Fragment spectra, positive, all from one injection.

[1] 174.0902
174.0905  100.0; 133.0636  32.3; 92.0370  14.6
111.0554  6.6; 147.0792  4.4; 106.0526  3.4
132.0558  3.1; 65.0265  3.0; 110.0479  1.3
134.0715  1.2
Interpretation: Neutral losses: HCN to 147.0792. Fragments with one fitting formula: 132.0558 C7H6N3+. Retention 11.8 min.

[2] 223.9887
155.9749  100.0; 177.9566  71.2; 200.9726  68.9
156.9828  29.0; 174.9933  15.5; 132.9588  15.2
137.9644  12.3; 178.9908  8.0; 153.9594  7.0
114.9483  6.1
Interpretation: Likely inorganic or metal-containing ion. Retention 11.8 min.

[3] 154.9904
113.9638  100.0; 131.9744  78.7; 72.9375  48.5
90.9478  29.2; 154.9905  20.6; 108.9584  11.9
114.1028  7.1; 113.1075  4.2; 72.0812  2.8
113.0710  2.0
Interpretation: Likely inorganic or metal-containing ion. Retention 11.8 min.

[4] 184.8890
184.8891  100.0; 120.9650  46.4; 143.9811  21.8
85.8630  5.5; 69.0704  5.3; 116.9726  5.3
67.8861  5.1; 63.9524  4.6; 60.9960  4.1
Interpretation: Likely inorganic or metal-containing ion. Retention 11.8 min.

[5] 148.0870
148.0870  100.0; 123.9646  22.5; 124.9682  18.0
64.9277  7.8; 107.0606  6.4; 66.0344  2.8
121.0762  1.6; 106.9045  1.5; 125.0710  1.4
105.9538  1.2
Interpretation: Ion formula probably C8H10N3+. Retention 11.8 min.

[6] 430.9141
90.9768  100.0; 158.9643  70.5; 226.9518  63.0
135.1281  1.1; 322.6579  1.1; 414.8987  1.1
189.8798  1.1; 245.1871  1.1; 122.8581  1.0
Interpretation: Reads as salt cluster ion (C6H6O12Na7+). Retention 11.8 min.

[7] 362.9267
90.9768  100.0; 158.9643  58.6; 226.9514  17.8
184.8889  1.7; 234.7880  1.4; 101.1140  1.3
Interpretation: Likely inorganic or metal-containing ion. Retention 11.8 min.

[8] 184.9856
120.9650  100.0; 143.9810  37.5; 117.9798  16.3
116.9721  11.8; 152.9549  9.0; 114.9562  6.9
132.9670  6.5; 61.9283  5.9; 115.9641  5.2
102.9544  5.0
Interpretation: Likely inorganic or metal-containing ion. Retention 11.9 min.

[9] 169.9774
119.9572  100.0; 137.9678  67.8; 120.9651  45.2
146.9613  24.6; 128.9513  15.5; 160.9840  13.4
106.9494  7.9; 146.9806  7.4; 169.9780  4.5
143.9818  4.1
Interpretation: Likely inorganic or metal-containing ion. Retention 11.9 min.

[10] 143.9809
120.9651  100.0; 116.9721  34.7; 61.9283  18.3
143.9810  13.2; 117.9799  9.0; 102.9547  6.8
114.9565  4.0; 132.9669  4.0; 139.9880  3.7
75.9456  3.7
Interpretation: Likely inorganic or metal-containing ion. Retention 11.9 min.

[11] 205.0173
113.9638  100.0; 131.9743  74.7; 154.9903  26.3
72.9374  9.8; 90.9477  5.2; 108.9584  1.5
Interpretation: Likely inorganic or metal-containing ion. Retention 11.9 min.

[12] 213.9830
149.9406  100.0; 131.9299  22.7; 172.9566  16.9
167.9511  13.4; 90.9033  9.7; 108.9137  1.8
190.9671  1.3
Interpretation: Likely inorganic or metal-containing ion. Retention 11.9 min.

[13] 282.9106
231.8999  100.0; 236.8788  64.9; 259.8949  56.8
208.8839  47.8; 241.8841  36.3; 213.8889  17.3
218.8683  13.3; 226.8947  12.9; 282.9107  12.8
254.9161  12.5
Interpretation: Likely inorganic or metal-containing ion. Retention 11.9 min.

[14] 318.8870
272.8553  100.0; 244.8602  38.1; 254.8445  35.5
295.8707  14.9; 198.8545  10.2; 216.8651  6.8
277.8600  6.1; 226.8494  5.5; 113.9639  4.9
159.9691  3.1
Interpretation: Likely inorganic or metal-containing ion. Retention 11.9 min.

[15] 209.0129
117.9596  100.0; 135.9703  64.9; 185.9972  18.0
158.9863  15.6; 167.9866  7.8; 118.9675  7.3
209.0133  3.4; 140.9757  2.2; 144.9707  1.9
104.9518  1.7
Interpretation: Likely inorganic or metal-containing ion. Retention 11.9 min.

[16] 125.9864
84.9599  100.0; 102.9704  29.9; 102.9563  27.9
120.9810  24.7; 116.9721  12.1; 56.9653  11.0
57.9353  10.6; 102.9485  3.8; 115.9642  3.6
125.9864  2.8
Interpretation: Likely inorganic or metal-containing ion. Retention 11.9 min.

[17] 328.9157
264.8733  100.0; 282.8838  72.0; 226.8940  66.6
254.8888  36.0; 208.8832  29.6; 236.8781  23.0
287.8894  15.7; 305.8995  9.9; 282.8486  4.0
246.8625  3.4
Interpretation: Likely inorganic or metal-containing ion. Retention 11.9 min.

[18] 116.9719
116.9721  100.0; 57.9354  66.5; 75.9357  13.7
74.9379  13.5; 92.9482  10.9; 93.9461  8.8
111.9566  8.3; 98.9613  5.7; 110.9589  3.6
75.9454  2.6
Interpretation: Likely inorganic or metal-containing ion. Retention 11.9 min.

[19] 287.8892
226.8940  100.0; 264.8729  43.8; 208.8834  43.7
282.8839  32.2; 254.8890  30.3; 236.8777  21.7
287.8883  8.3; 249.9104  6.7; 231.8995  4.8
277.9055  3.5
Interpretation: Likely inorganic or metal-containing ion. Retention 11.9 min.

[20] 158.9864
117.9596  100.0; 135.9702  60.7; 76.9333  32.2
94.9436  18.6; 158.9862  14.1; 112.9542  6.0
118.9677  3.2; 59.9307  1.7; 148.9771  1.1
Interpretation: Likely inorganic or metal-containing ion. Retention 12.0 min.

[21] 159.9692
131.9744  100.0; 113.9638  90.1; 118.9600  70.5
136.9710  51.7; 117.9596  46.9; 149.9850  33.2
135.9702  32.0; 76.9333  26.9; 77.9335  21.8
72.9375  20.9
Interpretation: Likely inorganic or metal-containing ion. Retention 12.0 min.

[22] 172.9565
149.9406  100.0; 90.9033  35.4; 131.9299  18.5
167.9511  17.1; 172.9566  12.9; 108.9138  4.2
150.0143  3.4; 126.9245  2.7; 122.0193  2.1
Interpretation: Likely inorganic or metal-containing ion. Retention 12.0 min.

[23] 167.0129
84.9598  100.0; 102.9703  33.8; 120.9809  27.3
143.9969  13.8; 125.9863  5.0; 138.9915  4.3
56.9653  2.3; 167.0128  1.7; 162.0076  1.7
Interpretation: Likely inorganic or metal-containing ion. Retention 12.0 min.

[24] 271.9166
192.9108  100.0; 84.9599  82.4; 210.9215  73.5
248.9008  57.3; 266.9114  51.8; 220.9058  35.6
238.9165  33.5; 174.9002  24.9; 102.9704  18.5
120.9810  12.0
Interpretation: Likely inorganic or metal-containing ion. Retention 12.0 min.

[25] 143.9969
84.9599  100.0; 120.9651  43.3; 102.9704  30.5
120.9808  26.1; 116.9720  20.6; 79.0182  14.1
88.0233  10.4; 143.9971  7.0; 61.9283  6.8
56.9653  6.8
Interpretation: Likely inorganic or metal-containing ion. Retention 12.0 min.

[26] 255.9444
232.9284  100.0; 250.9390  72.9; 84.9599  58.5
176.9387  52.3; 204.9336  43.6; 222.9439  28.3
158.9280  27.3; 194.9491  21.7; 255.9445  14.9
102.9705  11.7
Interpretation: Likely inorganic or metal-containing ion. Retention 12.0 min.

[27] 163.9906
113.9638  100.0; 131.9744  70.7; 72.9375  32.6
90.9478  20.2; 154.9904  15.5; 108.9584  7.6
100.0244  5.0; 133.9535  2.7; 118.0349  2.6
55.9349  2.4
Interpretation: Likely inorganic or metal-containing ion. Retention 12.0 min.

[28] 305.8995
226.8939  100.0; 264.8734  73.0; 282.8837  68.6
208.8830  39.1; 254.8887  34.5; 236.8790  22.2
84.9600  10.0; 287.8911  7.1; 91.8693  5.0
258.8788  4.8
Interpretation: Likely inorganic or metal-containing ion. Retention 12.0 min.

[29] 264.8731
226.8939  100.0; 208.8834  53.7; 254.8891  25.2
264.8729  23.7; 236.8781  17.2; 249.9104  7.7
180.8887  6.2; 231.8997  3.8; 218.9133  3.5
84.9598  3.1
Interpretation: Likely inorganic or metal-containing ion. Retention 12.0 min.

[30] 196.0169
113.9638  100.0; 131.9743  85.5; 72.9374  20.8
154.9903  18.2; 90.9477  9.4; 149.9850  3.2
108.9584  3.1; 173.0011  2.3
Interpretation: Likely inorganic or metal-containing ion. Retention 12.0 min.

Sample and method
MS platform: Q Exactive
Run type: blank
Study: Cheese culture extracts 20190516
